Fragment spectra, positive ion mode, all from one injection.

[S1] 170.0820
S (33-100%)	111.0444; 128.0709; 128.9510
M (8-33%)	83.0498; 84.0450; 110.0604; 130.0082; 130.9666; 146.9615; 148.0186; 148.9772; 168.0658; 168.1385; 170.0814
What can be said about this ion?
Ion formula C8H12NO3+; adduct and structure open. RT 107 s.

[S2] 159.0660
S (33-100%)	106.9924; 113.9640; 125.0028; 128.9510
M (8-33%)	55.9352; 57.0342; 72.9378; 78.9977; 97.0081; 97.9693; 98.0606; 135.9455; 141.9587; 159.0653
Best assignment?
Tentative composition C7H11O4+. Another ion of the same compound would help confirm this. Some main peaks are unassigned, so the spectrum may be mixed. RT 108 s.

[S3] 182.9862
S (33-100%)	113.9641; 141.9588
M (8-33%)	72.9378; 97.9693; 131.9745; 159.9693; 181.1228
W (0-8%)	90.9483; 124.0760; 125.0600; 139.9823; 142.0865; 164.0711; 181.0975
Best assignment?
Likely inorganic or metal-containing ion. Estimated probability 0.80. RT 108 s.

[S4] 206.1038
S (33-100%)	156.0657 [C7H10NO3+ loss of CH6O2]; 206.1034 [C8H16NO5+ (precursor)]
M (8-33%)	88.0399 [C3H6NO2+]; 114.0553 [C5H8NO2+ loss of C3H8O3]; 126.0552 [C6H8NO2+ loss of C2H8O3]; 128.0709 [C6H10NO2+ loss of C2H6O3]; 136.0620; 138.0551 [C7H8NO2+ loss of CH8O3]; 146.0814 [C6H12NO3+ loss of C2H4O2]; 149.0236; 174.0764 [C7H12NO4+ loss of CH4O]; 174.1127; 184.9695; 204.1018
Which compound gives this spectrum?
Tentative composition C8H16NO5+. A better scan would help confirm this. Estimated probability 0.65. RT 108 s.

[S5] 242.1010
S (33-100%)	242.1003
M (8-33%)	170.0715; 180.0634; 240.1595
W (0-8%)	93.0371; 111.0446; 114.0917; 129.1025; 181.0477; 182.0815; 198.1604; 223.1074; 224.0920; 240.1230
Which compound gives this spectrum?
Ion formula C9H17NNaO5+; adduct and structure open. Another ion of the same compound would help confirm this. RT 108 s.

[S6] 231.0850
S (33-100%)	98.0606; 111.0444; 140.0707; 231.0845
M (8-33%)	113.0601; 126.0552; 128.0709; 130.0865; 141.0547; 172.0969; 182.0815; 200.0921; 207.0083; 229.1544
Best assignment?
Small ions: 113.0601 C6H9O2+, 111.0444 C6H7O2+, 98.0606 C5H8NO+. RT 109 s.

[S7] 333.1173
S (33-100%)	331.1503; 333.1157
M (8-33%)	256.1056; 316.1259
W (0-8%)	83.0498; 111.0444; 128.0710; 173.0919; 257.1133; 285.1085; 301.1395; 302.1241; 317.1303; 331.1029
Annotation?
Small ions: 173.0919 C7H13N2O3+, 83.0498 C5H7O+. RT 109 s.

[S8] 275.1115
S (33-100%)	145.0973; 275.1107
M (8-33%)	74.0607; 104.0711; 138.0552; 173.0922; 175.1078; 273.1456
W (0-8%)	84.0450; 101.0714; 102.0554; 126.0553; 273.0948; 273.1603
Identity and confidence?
Small ions: 173.0922 C7H13N2O3+, 145.0973 C6H13N2O2+, 104.0711 C4H10NO2+, 102.0554 C4H8NO2+, 101.0714 C4H9N2O+, 84.0450 C4H6NO+, 74.0607 C3H8NO+. RT 109 s.

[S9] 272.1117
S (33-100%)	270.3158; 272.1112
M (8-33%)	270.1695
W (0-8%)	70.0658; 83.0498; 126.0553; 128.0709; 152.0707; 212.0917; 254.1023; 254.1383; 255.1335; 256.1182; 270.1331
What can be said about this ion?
Small ions: 83.0498 C5H7O+, 70.0658 C4H8N+. RT 110 s.

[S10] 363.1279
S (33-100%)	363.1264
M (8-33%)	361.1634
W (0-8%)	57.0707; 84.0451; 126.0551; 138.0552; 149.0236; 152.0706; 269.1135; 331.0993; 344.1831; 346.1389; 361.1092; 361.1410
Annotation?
Small ions: 84.0451 C4H6NO+, 57.0707 C4H9+. Possible markers: 84.0451 (glutamate or glutamine fragment). RT 110 s.

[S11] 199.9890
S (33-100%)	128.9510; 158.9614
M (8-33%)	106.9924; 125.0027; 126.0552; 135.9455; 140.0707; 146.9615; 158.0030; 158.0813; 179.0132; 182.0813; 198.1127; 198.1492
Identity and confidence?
Likely iron adduct ion: FeC5H8N2O3+. A better scan would help confirm this. Estimated probability 0.92. RT 110 s.

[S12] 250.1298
S (33-100%)	124.0760 [C7H10NO+]; 126.0553 [C6H8NO2+]; 138.0551 [C7H8NO2+]; 161.0963; 168.0658 [C8H10NO3+ loss of C2H10O3]; 218.1027 [C9H16NO5+ loss of CH4O]; 248.1278; 248.1637; 250.1282 [C10H20NO6+ (precursor)]
M (8-33%)	84.0450 [C4H6NO+]; 111.0445 [C6H7O2+]; 140.0708 [C7H10NO2+]; 182.0815 [C9H12NO3+ loss of CH8O3]; 200.0920 [C9H14NO4+ loss of CH6O2]
Which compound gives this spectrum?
Likely formula C10H19NO6 ([M+H]+, ion C10H20NO6+). Class: Organooxygen compounds. Estimated probability 0.89. RT 111 s.

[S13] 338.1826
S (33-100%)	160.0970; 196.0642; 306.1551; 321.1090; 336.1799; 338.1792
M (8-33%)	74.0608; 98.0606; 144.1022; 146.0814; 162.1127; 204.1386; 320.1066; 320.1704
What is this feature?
Precursor loses H2O to 320.1704, CH4O to 306.1551. Small ions: 146.0814 C6H12NO3+, 98.0606 C5H8NO+, 74.0608 C3H8NO+. RT 111 s.

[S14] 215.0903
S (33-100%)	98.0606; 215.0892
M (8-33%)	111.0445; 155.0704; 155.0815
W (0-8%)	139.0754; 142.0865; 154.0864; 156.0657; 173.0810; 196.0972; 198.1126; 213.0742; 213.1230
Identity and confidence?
Ion formula C8H16NaO5+; adduct and structure open. Another ion of the same compound would help confirm this. RT 112 s.

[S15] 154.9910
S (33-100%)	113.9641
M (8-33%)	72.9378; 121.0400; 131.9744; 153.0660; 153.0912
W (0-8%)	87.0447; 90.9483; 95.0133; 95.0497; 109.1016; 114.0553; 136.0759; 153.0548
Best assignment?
Likely iron adduct ion: FeC4H7N2O+. Estimated probability 0.87. RT 112 s.

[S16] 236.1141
S (33-100%)	159.0654 [C7H11O4+ loss of C2H7NO2]; 234.1489
M (8-33%)	113.9641; 125.0599 [C7H9O2+]; 141.0548 [C7H9O3+ loss of C2H9NO3]; 169.0862; 201.0758 [C9H13O5+ loss of H2O + NH3]; 213.9231; 219.1129; 234.1128
W (0-8%)	57.0343 [C3H5O+]; 113.0602 [C6H9O2+]; 138.0552 [C7H8NO2+ loss of C2H10O4]; 220.0968
Best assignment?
Tentative composition C9H18NO6+. Estimated probability 0.66. RT 112 s.
Structure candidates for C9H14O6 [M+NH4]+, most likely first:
triacetin, CC(=O)OCC(COC(C)=O)OC(C)=O, p=0.25
none of these, p=0.75

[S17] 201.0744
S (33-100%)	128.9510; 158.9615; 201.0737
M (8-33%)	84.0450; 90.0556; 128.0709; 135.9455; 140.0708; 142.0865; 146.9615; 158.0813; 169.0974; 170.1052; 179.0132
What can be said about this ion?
Small ions: 90.0556 C3H8NO2+, 84.0450 C4H6NO+. Possible markers: 84.0450 (glutamate or glutamine fragment). RT 112 s.

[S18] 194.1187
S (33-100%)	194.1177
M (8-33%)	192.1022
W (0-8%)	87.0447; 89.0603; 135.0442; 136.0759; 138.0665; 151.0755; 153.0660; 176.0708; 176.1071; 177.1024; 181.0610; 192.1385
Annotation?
Likely formula C11H15NO2 ([M+H]+, ion C11H16NO2+). RT 112 s.

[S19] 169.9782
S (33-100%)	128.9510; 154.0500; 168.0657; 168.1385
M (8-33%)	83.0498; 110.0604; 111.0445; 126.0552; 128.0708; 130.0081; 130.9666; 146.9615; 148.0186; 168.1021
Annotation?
Likely iron adduct ion: FeC4H6N2O2+. A better scan would help confirm this. Estimated probability 0.95. RT 113 s.

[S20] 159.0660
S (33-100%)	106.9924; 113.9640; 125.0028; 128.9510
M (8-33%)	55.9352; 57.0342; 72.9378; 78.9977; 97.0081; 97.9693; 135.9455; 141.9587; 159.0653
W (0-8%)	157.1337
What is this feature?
Tentative composition C7H11O4+. Another ion of the same compound would help confirm this. Some main peaks are unassigned, so the spectrum may be mixed. RT 113 s.

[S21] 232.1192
S (33-100%)	84.0450 [C4H6NO+]; 90.0555 [C3H8NO2+]; 98.0605 [C5H8NO+]; 102.0555 [C4H8NO2+]; 104.0711 [C4H10NO2+]; 111.0444 [C6H7O2+]; 140.0707 [C7H10NO2+ loss of C3H8O3]; 201.0870; 215.1027; 232.1181 [C10H18NO5+ (precursor)]
M (8-33%)	86.0607 [C4H8NO+]; 126.0552 [C6H8NO2+]; 128.0708 [C6H10NO2+]; 130.0865 [C6H12NO2+]
What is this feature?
Tentative composition C10H18NO5+. Estimated probability 0.82. RT 113 s.

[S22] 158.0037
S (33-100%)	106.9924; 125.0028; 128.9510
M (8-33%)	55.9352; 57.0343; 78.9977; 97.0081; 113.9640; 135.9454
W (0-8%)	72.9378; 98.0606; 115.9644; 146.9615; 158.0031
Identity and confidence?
No annotation. RT 113 s.

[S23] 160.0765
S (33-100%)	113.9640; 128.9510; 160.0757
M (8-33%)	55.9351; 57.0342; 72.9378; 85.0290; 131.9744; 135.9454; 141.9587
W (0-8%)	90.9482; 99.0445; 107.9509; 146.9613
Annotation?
Tentative composition C10H10NO+. This spectrum alone may not be enough to confirm it. Some main peaks are unassigned, so the spectrum may be mixed. RT 113 s.

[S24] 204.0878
S (33-100%)	86.0970 [C5H12N+]; 101.0602 [C5H9O2+]; 126.0552 [C6H8NO2+ loss of C2H6O3]; 138.0551 [C7H8NO2+ loss of CH6O3]; 144.0657 [C6H10NO3+ loss of C2H4O2]; 149.0235; 156.1021; 169.0973; 170.1053; 186.1126; 204.0873 [C8H14NO5+ (precursor)]
M (8-33%)	84.0450 [C4H6NO+]; 128.0709 [C6H10NO2+ loss of C2H4O3]; 154.0863
What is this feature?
Tentative composition C8H14NO5+. Estimated probability 0.85. RT 113 s.
Structure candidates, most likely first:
N-acetylglucosamine, CC(=O)NC1C(O)OC(CO)C(O)C1O as [M+H-H2O]+, p=0.07
CC1=NC2C(O1)OC(CO)C(O)C2O as [M+H]+, p=0.04
CC(=O)OC1C(N)C2OCC(O2)C1O as [M+H]+, p=0.03
none of these, p=0.86

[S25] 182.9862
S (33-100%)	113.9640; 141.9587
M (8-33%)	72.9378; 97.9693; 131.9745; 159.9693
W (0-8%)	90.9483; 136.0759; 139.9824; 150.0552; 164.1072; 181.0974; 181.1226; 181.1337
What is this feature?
Likely inorganic or metal-containing ion. Estimated probability 0.80. RT 114 s.

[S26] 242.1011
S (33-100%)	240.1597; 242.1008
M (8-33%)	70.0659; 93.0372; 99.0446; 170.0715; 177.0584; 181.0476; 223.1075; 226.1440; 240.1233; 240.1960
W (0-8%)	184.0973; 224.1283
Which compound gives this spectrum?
Ion formula C9H17NNaO5+; adduct and structure open. Another ion of the same compound would help confirm this. RT 114 s.

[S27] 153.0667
S (33-100%)	87.0447 [C4H7O2+ loss of C3H2N2]; 113.9641; 121.0400 [C6H5N2O+ loss of CH4O]; 153.0661 [C7H9N2O2+ (precursor)]
M (8-33%)	55.0186 [C3H3O+ loss of C4H6N2O]; 72.9379; 88.0480; 110.0605 [C6H8NO+ loss of HNCO]; 111.9688; 131.9745; 151.0869
W (0-8%)	119.0165; 134.0967; 136.0759
Best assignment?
Likely formula C7H8N2O2 ([M+H]+, ion C7H9N2O2+). Estimated probability 0.83. RT 114 s.

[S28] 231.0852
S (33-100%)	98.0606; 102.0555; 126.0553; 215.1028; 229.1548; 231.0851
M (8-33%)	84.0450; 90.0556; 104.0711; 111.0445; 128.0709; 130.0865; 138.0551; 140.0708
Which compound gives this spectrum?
Small ions: 111.0445 C6H7O2+, 102.0555 C4H8NO2+, 98.0606 C5H8NO+, 90.0556 C3H8NO2+, 84.0450 C4H6NO+. Possible markers: 84.0450 (glutamate or glutamine fragment). RT 115 s.

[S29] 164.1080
S (33-100%)	164.1071 [C10H14NO+ (precursor)]
W (0-8%)	87.0447; 102.0554; 105.0340 [C7H5O+ loss of C3H9N]; 107.0859 [C8H11+ loss of C2H3NO]; 119.0858 [C9H11+ loss of CH3NO]; 121.0651 [C8H9O+ loss of C2H5N]; 131.0163; 135.0806 [C9H11O+ loss of CH3N]; 137.0599; 139.9823; 142.9671; 145.0649; 162.0918
Annotation?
Likely formula C10H13NO ([M+H]+, ion C10H14NO+). Estimated probability 0.82. RT 115 s.

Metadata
Listed for the study as a whole: Synechococcus, environmental samples
MS platform: Q Exactive HF-X
Preparation in this study: Solid-phase extracted (PPL) marine DOM samples; LC-MS/MS on Q Exactive HF-X, positive ionisation, MS2 acquisition.
Study design: Interlaboratory comparison of LC-MS analysis of marine dissolved organic matter and algal extracts. Runs are replicate injections of DOM samples and blanks from one lab in positive mode.
Method: positive mode, MS2, Q Exactive HF-X
Title: DOM Interlab-LCMS 2021 - lab 18
Repository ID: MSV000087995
